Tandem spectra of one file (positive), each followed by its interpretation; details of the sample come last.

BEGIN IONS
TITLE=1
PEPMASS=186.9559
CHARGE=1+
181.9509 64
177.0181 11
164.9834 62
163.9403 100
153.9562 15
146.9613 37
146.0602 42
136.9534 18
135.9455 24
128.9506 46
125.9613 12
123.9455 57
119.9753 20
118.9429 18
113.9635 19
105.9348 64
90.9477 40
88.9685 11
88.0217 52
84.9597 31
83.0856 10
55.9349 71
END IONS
Reads as inorganic or metal-containing ion. RT = 62 s

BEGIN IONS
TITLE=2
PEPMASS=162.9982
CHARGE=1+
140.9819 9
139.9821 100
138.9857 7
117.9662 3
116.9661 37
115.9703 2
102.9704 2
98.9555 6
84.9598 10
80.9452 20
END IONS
Reads as inorganic or metal-containing ion. RT = 57 s

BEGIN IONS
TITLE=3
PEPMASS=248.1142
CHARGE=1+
248.1138 100 C11H14N5O2+ (precursor)
241.9274 1
231.0681 5
230.1034 13 C11H12N5O+ (H2O lost)
224.9271 3
217.0946 1
215.0802 2 C10H9N5O+•
210.9210 1
202.0712 1 C9H8N5O+ (C2H6O lost)
192.9102 4
148.9527 1
135.0438 1 C8H7O2+ (C3H7N5 lost)
124.0869 5 C6H10N3+ (C5H4N2O2 lost)
116.0703 4 C5H10NO2+ (C6H4N4 lost)
107.0492 4 C7H7O+ (C4H7N5O lost)
104.0527 5
86.0966 2
86.0132 1
84.9598 4
84.0806 1 C5H10N+ (C6H4N4O2 lost)
79.0543 1 C6H7+ (C5H7N5O2 lost)
70.0651 1 C4H8N+ (C7H6N4O2 lost)
END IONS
Ion formula probably C11H14N5O2+. This scan alone may not settle the call. RT = 45 s

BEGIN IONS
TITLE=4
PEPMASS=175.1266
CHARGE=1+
175.1265 40 C8H19N2S+ (precursor)
158.0031 11
125.0025 34
118.0863 3
106.9920 17
97.0075 6
76.0300 3
75.0266 100 C3H7S+ (C5H12N2 lost)
END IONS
C8H19N2S+; most likely C8H18N2S as [M+H]+. No structure assigned. RT = 61 s.
Ranked candidates for C8H18N2S [M+H]+: N-(2-methylsulfanylethyl)piperidin-4-amine, CSCCNC1CCNCC1: 0.39 | not listed: 0.61

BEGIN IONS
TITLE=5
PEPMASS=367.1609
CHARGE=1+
304.1280 26 C15H18N3O4+ (CH5NO2 lost)
202.0819 61 C7H12N3O4+ (C9H11NO2 lost)
200.0704 8 C12H10NO2+ (C4H13N3O4 lost)
195.8163 4
185.0559 26 C7H9N2O4+ (C9H14N2O2 lost)
174.0872 10 C6H12N3O3+ (C10H11NO3 lost)
167.0455 6 C7H7N2O3+
166.9346 4
166.0853 8
157.0614 40 C6H9N2O3+
140.0679 8
139.1301 4
120.0805 23 C8H10N+
115.0503 31 C4H7N2O2+
110.0713 6 C5H8N3+
90.9767 23
86.0967 4 C5H12N+
72.0812 9 C4H10N+
70.0651 5 C4H8N+
70.0292 4
60.0448 100 C2H6NO+
END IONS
[M+H]+ of C16H22N4O6; a weak lead is Ser-Asn-Phe, NC(=O)CC(NC(=O)C(N)CO)C(=O)NC(Cc1ccccc1)C(=O)O or something close to it. RT = 48 s.
Ranked candidates for C16H22N4O6 [M+H]+: Ser-Asn-Phe, NC(=O)CC(NC(=O)C(N)CO)C(=O)NC(Cc1ccccc1)C(=O)O: 0.56 | not listed: 0.44

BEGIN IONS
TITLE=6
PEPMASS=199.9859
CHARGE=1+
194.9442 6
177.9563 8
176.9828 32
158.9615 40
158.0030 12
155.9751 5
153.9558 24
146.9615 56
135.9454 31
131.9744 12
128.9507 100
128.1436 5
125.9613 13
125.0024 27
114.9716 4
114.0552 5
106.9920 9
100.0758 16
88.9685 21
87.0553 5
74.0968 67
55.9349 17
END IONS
Reads as inorganic or metal-containing ion. RT = 61 s

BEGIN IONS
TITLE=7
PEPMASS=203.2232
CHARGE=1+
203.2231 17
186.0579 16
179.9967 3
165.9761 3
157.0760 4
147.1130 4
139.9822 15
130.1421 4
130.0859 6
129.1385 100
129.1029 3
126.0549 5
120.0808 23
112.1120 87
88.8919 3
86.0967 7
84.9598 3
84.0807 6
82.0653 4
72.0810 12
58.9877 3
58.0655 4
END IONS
The ion is C10H27N4+. This scan alone may not settle the call. Much of the strong signal is not assigned to this ion. RT = 49 s

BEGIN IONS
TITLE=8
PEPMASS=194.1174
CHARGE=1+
194.1175 100 C11H16NO2+ (precursor)
178.1228 1
176.1067 3 C11H14NO+ (H2O lost)
175.1231 1
170.9730 5
142.9780 1
141.9702 3
136.0474 4
135.0440 48 C8H7O2+ (C3H9N lost)
107.0491 2 C7H7O+ (C4H9NO lost)
70.0654 2 C4H8N+ (C7H8O2 lost)
58.0656 17 C3H8N+ (C8H8O2 lost)
END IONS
C11H16NO2+; most likely C11H16NO2 as [M]+. No structure assigned. RT = 46 s.
Ranked candidates for C11H16NO2 [M]+: (4-carboxyphenyl)methyl-trimethylazanium, C[N+](C)(C)Cc1ccc(C(=O)O)cc1: 0.55 | (3-carboxyphenyl)methyl-trimethylazanium, C[N+](C)(C)Cc1cccc(C(=O)O)c1: 0.06 | not listed: 0.39

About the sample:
Organism or sample type: Mus musculus
MS platform: Q Exactive
Preparation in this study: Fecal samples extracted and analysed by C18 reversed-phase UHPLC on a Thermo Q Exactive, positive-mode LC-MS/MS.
Method: C18 RP UHPLC, Q Exactive, positive mode
Latitude and longitude as deposited: 42.06 N, 87.67 W
Material: feces
Medium: high-fat diet
Treatment: control (no sleep disruption)
Strain: C57BL/6N
Time: before sleep disruption
Data set: ONR MouseStudy
MassIVE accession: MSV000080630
